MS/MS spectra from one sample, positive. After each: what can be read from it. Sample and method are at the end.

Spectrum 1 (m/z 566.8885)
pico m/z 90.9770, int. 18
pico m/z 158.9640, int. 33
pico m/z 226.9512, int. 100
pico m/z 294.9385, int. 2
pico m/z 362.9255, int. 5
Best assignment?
Reads as inorganic or metal-containing ion. (p = 0.80). Eluted at 107 s.

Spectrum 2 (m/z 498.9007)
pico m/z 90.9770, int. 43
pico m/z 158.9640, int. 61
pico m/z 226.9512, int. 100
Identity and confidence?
Reads as salt cluster ion (C7H3O10F6Na6+). (p = 0.96). Eluted at 108 s.

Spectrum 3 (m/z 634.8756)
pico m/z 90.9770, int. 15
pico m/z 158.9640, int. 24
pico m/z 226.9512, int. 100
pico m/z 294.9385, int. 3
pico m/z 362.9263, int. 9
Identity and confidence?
Reads as inorganic or metal-containing ion. (p = 0.80). Eluted at 108 s.

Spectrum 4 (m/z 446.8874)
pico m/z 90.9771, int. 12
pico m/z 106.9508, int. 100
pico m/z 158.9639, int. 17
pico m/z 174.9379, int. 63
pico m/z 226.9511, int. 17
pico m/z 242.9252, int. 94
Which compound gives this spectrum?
Reads as inorganic or metal-containing ion. (p = 0.80). Eluted at 108 s.

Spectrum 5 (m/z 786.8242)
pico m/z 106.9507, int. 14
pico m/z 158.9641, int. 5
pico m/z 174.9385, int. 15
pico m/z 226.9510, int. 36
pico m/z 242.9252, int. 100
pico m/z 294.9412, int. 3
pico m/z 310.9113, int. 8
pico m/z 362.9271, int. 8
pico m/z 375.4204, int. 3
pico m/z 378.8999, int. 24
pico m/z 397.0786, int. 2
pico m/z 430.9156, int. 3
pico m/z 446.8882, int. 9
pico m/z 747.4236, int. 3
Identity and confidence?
Reads as salt cluster ion (C11H7O18F6Na9K+). (p = 0.91). Eluted at 109 s.

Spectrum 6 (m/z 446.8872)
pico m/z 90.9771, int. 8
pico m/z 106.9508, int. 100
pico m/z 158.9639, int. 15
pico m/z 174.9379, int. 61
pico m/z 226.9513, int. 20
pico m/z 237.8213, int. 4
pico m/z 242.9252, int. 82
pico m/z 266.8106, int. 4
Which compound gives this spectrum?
Reads as inorganic or metal-containing ion. (p = 0.80). Eluted at 109 s.

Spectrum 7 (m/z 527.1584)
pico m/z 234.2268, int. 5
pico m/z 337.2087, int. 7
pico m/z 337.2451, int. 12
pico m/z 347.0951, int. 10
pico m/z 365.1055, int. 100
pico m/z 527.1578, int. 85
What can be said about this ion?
Likely formula C18H32O16 ([M+Na]+, ion C18H32NaO16+). (p = 0.78). Eluted at 113 s.
Peak assignments: 347.0951 = C12H20NaO10+ (loss of C6H12O6); 365.1055 = C12H22NaO11+ (loss of C6H10O5); 527.1578 = precursor
Ranked candidates for C18H32O16 [M+Na]+: Melezitose, OCC1OC(OC2C(O)C(CO)OC2(CO)OC2OC(CO)C(O)C(O)C2O)C(O)C(O)C1O (36%); Fagopyritol B2, OCC1OC(OCC2OC(OC3C(O)C(O)C(O)C(O)C3O)C(O)C(O)C2O)C(O)C(O)C1O (6%); other (58%)

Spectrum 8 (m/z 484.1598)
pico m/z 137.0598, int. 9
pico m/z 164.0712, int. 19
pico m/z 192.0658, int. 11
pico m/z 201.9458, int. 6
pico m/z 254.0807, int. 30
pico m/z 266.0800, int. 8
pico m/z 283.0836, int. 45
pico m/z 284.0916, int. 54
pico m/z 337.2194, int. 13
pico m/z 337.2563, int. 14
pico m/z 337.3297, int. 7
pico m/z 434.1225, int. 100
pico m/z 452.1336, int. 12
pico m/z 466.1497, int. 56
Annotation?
Ion formula probably C25H26NO9+. (p = 0.71). Eluted at 125 s.
Peak assignments: 137.0598 = C8H9O2+; 164.0712 = C9H10NO2+; 192.0658 = C10H10NO3+; 254.0807 = C15H12NO3+; 283.0836 = C16H13NO4+•; 284.0916 = C16H14NO4+; 434.1225 = C24H20NO7+ (loss of CH6O2); 452.1336 = C24H22NO8+ (loss of CH4O); 466.1497 = C25H24NO8+ (loss of H2O)

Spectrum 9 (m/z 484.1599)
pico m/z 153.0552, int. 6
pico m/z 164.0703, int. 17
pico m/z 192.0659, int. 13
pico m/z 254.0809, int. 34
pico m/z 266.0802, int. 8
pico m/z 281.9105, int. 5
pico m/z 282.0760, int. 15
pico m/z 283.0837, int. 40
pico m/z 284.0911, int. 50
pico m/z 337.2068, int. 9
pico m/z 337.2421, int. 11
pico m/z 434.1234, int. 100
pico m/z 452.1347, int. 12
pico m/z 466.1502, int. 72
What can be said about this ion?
Likely formula C25H25NO9 ([M+H]+, ion C25H26NO9+). (p = 0.71). Eluted at 126 s.
Peak assignments: 153.0552 = C8H9O3+; 164.0703 = C9H10NO2+; 192.0659 = C10H10NO3+; 254.0809 = C15H12NO3+; 266.0802 = C16H12NO3+; 282.0760 = C16H12NO4+; 283.0837 = C16H13NO4+•; 284.0911 = C16H14NO4+; 434.1234 = C24H20NO7+ (loss of CH6O2); 452.1347 = C24H22NO8+ (loss of CH4O); 466.1502 = C25H24NO8+ (loss of H2O)

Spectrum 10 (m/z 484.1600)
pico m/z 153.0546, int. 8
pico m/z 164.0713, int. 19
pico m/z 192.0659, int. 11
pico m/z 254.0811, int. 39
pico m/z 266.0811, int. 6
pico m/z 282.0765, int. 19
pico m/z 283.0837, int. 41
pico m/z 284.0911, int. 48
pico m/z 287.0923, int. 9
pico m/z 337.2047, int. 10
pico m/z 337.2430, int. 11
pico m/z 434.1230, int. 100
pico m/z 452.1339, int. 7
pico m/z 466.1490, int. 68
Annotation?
Likely formula C25H25NO9 ([M+H]+, ion C25H26NO9+). (p = 0.71). Eluted at 127 s.
Peak assignments: 153.0546 = C8H9O3+; 164.0713 = C9H10NO2+; 192.0659 = C10H10NO3+; 254.0811 = C15H12NO3+; 266.0811 = C16H12NO3+; 282.0765 = C16H12NO4+; 283.0837 = C16H13NO4+•; 284.0911 = C16H14NO4+; 287.0923 = C16H15O5+ (loss of C9H11NO4); 434.1230 = C24H20NO7+ (loss of CH6O2); 452.1339 = C24H22NO8+ (loss of CH4O); 466.1490 = C25H24NO8+ (loss of H2O)

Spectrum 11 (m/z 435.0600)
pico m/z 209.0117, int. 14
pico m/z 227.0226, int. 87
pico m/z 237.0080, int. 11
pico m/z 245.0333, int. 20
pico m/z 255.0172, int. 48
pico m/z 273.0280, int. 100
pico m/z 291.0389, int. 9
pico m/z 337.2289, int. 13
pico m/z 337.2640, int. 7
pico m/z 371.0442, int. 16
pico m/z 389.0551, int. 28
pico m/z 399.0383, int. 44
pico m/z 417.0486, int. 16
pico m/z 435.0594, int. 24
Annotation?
Reads as metal adduct ion. (p = 0.76). Eluted at 175 s.

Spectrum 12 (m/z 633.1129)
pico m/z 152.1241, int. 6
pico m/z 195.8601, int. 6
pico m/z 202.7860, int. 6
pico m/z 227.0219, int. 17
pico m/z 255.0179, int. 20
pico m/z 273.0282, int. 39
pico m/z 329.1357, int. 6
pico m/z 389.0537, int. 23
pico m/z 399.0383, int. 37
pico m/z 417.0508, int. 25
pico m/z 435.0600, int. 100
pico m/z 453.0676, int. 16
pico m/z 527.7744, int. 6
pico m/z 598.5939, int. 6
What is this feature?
Candidate ion formulas, none certain: C25H29O17S+ (79% of fragment height). The first would be C25H28O17S as [M+H]+. If C25H29O17S+: main product ions: 453.0676 C19H17O13+, 399.0383 C16H15O10S+, 389.0537 C15H17O10S+, 273.0282 C7H13O9S+, 255.0179 C7H11O8S+, 227.0219 C6H11O7S+. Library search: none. Eluted at 176 s.

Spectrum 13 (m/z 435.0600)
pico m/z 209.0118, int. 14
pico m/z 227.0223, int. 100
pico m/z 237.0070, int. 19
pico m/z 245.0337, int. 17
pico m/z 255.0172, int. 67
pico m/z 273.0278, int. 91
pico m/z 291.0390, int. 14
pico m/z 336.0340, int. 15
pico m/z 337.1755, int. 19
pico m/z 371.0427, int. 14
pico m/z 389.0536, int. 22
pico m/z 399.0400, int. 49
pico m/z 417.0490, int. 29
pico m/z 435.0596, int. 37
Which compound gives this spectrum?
Reads as metal adduct ion. (p = 0.76). Eluted at 177 s.

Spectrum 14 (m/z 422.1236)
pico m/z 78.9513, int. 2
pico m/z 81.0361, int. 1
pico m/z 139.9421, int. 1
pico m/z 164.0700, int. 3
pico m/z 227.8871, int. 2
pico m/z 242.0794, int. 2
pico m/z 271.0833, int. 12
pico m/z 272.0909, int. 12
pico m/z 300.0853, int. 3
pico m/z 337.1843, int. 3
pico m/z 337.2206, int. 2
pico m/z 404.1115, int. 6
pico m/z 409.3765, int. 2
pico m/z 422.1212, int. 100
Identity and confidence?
Candidate ion formulas, none certain: C23H20NO7+ (53% of fragment height). The first would be C23H19NO7 as [M+H]+. If C23H20NO7+: peaks explained: 404.1115 C23H18NO6+, 272.0909 C15H14NO4+, 164.0700 C9H10NO2+. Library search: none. Eluted at 209 s.

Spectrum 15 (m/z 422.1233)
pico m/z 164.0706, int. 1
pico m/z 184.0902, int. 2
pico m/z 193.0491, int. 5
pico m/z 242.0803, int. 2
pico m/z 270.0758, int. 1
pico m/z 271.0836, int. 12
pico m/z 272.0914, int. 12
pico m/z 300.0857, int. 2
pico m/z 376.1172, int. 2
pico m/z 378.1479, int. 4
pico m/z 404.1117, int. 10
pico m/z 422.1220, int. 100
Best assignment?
Neutral losses: H2O to 404.1117, CH2O2 to 376.1172. Candidate ion formulas, none certain: C23H20NO7+ (85% of fragment height); C15H24N3O9S+ (91% of fragment height). The first would be C23H19NO7 as [M+H]+. If C23H20NO7+: peaks explained: 404.1117 C23H18NO6+, 376.1172 C22H18NO5+, 300.0857 C16H14NO5+, 272.0914 C15H14NO4+, 270.0758 C15H12NO4+, 242.0803 C14H12NO3+, 193.0491 C10H9O4+, 164.0706 C9H10NO2+. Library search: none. Eluted at 210 s.

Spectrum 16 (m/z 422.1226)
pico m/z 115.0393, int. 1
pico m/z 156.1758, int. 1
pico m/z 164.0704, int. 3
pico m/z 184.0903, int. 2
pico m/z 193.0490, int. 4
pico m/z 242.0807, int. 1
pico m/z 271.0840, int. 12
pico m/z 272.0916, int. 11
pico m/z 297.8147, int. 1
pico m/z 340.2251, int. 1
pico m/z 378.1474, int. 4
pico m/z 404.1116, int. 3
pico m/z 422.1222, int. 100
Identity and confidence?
Neutral losses: H2O to 404.1116. Candidate ion formulas, none certain: C23H20NO7+ (69% of fragment height); C15H24N3O9S+ (75% of fragment height). The first would be C23H19NO7 as [M+H]+. If C23H20NO7+: peaks explained: 404.1116 C23H18NO6+, 272.0916 C15H14NO4+, 242.0807 C14H12NO3+, 193.0490 C10H9O4+, 164.0704 C9H10NO2+, 115.0393 C5H7O3+. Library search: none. Eluted at 211 s.

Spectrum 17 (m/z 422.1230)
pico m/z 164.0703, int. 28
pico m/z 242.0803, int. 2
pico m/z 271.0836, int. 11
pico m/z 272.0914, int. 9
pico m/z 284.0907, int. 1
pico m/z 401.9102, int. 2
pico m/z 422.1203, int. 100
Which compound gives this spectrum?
Candidate ion formulas, none certain: C23H20NO7+ (92% of fragment height). If C23H20NO7+: fragment formulas: 284.0907 C16H14NO4+, 272.0914 C15H14NO4+, 242.0803 C14H12NO3+, 164.0703 C9H10NO2+. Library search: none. Eluted at 212 s.

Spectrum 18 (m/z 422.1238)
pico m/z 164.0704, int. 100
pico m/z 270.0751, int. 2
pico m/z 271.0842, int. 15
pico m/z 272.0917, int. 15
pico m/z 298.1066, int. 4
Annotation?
Candidate ion formulas, none certain: C23H20NO7+ (83% of fragment height); C18H25NNaO7S+ (87% of fragment height). If C23H20NO7+: main product ions: 298.1066 C17H16NO4+, 272.0917 C15H14NO4+, 164.0704 C9H10NO2+. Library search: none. Eluted at 213 s.

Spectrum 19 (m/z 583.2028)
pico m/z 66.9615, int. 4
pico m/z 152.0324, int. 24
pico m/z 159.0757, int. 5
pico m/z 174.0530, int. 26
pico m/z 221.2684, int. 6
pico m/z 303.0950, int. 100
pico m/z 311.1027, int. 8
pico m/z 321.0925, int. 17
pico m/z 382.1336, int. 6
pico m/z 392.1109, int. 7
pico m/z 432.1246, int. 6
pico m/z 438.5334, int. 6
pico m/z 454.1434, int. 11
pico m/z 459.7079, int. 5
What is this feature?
Ion formula C27H35O14+; adduct and structure open. A better scan would help confirm this. Eluted at 214 s.

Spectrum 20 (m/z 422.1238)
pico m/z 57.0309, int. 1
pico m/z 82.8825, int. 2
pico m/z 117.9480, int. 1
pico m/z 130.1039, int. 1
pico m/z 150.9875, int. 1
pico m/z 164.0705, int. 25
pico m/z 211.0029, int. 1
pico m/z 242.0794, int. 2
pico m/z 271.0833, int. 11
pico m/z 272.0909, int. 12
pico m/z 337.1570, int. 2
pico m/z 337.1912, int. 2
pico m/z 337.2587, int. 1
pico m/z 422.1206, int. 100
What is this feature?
Candidate ion formulas, none certain: C23H20NO7+ (62% of fragment height). If C23H20NO7+: fragment formulas: 272.0909 C15H14NO4+, 164.0705 C9H10NO2+, 150.9875 C3H3O7+. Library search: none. Eluted at 214 s.

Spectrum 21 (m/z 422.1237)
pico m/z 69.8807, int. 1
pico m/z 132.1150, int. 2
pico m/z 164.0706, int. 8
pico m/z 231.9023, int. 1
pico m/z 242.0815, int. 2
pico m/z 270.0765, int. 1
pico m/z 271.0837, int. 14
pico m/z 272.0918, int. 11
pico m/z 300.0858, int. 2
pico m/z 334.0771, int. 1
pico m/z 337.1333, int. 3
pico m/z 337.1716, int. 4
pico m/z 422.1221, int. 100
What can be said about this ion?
Candidate ion formulas, none certain: C18H25NNaO7S+ (76% of fragment height). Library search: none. Eluted at 215 s.

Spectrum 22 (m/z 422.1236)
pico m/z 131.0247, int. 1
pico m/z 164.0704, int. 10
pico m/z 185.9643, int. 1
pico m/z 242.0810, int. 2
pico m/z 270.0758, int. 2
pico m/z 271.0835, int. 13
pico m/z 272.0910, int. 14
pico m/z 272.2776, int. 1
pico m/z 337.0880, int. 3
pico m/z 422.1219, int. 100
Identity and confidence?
Candidate ion formulas, none certain: C23H20NO7+ (82% of fragment height). If C23H20NO7+: fragment formulas: 272.0910 C15H14NO4+, 270.0758 C15H12NO4+, 242.0810 C14H12NO3+, 164.0704 C9H10NO2+. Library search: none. Eluted at 216 s.

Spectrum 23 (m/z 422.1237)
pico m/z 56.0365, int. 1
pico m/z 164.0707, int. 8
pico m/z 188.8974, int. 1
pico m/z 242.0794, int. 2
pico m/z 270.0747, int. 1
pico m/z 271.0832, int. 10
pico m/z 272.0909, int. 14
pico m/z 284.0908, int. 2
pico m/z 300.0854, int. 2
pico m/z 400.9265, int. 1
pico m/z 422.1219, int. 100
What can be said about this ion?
Candidate ion formulas, none certain: C23H20NO7+ (83% of fragment height). If C23H20NO7+: peaks explained: 300.0854 C16H14NO5+, 284.0908 C16H14NO4+, 272.0909 C15H14NO4+, 164.0707 C9H10NO2+. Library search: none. Eluted at 216 s.

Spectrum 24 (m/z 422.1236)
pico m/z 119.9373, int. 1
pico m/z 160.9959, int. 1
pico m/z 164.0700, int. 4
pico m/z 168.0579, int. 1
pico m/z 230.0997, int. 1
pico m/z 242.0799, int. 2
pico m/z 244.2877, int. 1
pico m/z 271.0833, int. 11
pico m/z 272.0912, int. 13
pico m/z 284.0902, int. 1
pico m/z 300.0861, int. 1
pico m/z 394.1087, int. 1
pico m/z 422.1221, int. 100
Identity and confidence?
Candidate ion formulas, none certain: C23H20NO7+ (78% of fragment height). If C23H20NO7+: main product ions: 300.0861 C16H14NO5+, 272.0912 C15H14NO4+, 164.0700 C9H10NO2+. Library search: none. Eluted at 217 s.

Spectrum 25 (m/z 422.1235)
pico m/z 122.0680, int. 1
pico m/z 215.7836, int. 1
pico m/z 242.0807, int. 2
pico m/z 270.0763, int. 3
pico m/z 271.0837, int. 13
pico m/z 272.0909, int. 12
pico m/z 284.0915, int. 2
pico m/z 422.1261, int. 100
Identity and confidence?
Candidate ion formulas, none certain: C23H20NO7+ (86% of fragment height). If C23H20NO7+: fragments: 284.0915 C16H14NO4+, 272.0909 C15H14NO4+, 270.0763 C15H12NO4+, 242.0807 C14H12NO3+. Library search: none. Eluted at 220 s.

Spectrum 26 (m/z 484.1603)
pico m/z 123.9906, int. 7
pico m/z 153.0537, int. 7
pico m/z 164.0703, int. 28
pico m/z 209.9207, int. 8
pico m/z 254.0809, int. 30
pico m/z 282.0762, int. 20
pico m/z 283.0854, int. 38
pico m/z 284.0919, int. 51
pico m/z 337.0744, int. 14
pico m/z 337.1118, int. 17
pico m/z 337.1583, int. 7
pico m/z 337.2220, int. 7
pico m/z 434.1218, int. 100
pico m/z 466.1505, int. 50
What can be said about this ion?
Ion formula probably C25H26NO9+. (p = 0.71). Eluted at 220 s.
Peak assignments: 164.0703 = C9H10NO2+; 254.0809 = C15H12NO3+; 282.0762 = C16H12NO4+; 283.0854 = C16H13NO4+•; 284.0919 = C16H14NO4+; 337.1118 = C23H15NO2+•; 434.1218 = C24H20NO7+ (loss of CH6O2); 466.1505 = C25H24NO8+ (loss of H2O)

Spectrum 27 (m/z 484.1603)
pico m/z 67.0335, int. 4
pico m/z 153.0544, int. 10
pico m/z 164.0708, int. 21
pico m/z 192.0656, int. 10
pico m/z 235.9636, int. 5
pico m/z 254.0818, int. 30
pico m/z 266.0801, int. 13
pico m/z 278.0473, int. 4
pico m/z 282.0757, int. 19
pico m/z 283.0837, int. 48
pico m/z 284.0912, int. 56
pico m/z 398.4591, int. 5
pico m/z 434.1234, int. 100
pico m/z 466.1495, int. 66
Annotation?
Likely formula C25H25NO9 ([M+H]+, ion C25H26NO9+). (p = 0.71). Eluted at 222 s.
Peak assignments: 153.0544 = C8H9O3+; 164.0708 = C9H10NO2+; 192.0656 = C10H10NO3+; 254.0818 = C15H12NO3+; 266.0801 = C16H12NO3+; 282.0757 = C16H12NO4+; 283.0837 = C16H13NO4+•; 284.0912 = C16H14NO4+; 434.1234 = C24H20NO7+ (loss of CH6O2); 466.1495 = C25H24NO8+ (loss of H2O)

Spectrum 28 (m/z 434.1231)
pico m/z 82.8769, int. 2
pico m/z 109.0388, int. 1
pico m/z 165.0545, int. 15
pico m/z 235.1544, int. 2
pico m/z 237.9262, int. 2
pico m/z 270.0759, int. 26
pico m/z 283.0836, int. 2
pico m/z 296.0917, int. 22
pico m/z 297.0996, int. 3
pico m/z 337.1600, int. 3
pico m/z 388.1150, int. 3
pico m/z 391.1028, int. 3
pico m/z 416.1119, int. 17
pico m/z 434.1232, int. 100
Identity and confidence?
Ion formula probably C24H20NO7+. (p = 0.78). Eluted at 222 s.
Peak assignments: 165.0545 = C9H9O3+; 270.0759 = C15H12NO4+ (loss of C9H8O3); 296.0917 = C17H14NO4+ (loss of C7H6O3); 297.0996 = C17H15NO4+•; 416.1119 = C24H18NO6+ (loss of H2O); 434.1232 = precursor

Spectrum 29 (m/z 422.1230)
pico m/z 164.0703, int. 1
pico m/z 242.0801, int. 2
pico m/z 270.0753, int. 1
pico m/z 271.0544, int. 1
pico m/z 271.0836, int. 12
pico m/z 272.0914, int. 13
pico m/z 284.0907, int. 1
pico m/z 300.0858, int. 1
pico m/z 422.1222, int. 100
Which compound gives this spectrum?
Candidate ion formulas, none certain: C15H24N3O9S+ (100% of fragment height). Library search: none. Eluted at 223 s.

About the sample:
Organism: Tradescantia spathacea
Mass spectrometer: Orbitrap Fusion
This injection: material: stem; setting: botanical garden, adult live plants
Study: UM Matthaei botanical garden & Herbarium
